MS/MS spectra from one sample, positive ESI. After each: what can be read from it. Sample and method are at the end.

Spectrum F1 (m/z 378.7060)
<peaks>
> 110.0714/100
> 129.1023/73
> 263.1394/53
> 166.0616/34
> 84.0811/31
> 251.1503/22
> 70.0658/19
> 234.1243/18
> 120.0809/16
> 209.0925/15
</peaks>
Low-mass fragments fit 129.1023 C6H13N2O+, 120.0809 C8H10N+, 110.0714 C5H8N3+, 84.0811 C5H10N+. No confident formula. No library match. Retention 193 s.

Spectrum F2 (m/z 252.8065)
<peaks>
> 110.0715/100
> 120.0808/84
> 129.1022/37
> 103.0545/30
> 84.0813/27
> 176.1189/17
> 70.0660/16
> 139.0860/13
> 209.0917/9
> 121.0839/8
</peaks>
No confident formula. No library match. Retention 193 s.

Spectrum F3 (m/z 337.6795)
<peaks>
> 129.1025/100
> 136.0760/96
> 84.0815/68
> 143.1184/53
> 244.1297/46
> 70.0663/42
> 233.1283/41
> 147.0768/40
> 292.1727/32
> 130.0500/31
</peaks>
Low-mass fragments fit 136.0760 C8H10NO+, 130.0500 C5H8NO3+, 129.1025 C6H13N2O+. No confident formula. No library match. Retention 194 s.

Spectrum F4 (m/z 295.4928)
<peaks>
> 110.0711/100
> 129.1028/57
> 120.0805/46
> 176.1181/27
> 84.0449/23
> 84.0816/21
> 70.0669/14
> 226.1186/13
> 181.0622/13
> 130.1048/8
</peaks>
Low-mass fragments fit 84.0449 C4H6NO+. No confident formula. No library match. Retention 194 s.

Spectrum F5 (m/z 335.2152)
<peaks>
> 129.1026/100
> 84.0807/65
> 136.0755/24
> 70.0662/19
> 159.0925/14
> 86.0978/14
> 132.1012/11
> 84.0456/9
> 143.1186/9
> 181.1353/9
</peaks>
Low-mass fragments fit 136.0755 C8H10NO+, 129.1026 C6H13N2O+, 84.0807 C5H10N+. No confident formula. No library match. Retention 196 s.

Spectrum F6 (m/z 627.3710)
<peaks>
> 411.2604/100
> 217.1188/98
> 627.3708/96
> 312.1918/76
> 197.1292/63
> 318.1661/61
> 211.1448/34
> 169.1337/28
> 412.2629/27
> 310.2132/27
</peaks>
Tentatively CCC(C)C(NC(=O)C1CCCN1C(=O)C(N)C(C)C)C(=O)NC(C(=O)N1CCCC1C(=O)NC(C(=O)O)C(C)O)C(C)O or a related isomer (C29H50N6O9, [M+H]+). (p = 0.52). Retention 196 s.
Peaks: 627.3708 precursor; 318.1661 C13H24N3O6+; 312.1918 C15H26N3O4+; 310.2132 C16H28N3O3+; 211.1448 C11H19N2O2+; 197.1292 C10H17N2O2+; 169.1337 C9H17N2O+
Candidates for C29H50N6O9 [M+H]+, with the chance of each: CCC(C)C(NC(=O)C1CCCN1C(=O)C(N)C(C)C)C(=O)NC(C(=O)N1CCCC1C(=O)NC(C(=O)O)C(C)O)C(C)O: 38%; CC(C)CC(NC(=O)C1CCCN1C(=O)C(N)C(C)C)C(=O)NC(C(=O)N1CCCC1C(=O)NC(C(=O)O)C(C)O)C(C)O (in silico): 4%; something else: 58%

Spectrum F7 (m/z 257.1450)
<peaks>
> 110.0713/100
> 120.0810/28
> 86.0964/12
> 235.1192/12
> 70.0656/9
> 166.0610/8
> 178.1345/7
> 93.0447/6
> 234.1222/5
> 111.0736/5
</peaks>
Low-mass fragments fit 120.0810 C8H10N+, 110.0713 C5H8N3+, 93.0447 C5H5N2+, 86.0964 C5H12N+, 70.0656 C4H8N+. No confident formula. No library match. Retention 198 s.

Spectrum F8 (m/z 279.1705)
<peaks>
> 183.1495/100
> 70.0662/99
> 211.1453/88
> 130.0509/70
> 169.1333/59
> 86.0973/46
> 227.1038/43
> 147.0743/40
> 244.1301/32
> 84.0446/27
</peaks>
The ion is C15H23N2O3+. This scan alone may not settle the call. Retention 200 s.

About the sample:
Source given for the study: food fermentation metagenome
Acquired on: maXis
Preparation in this study: Standard ethanol extraction; C18 reversed-phase UHPLC on a Bruker maXis Impact, positive polarity LC-MS/MS.
Food category: Cheese_cow_hard
Method: C18 RP-UHPLC, positive, maXis Impact
Material: cheddar cheese
Extract: ethanol
Study: GFOP - Food - Plate7 cheese
Accession: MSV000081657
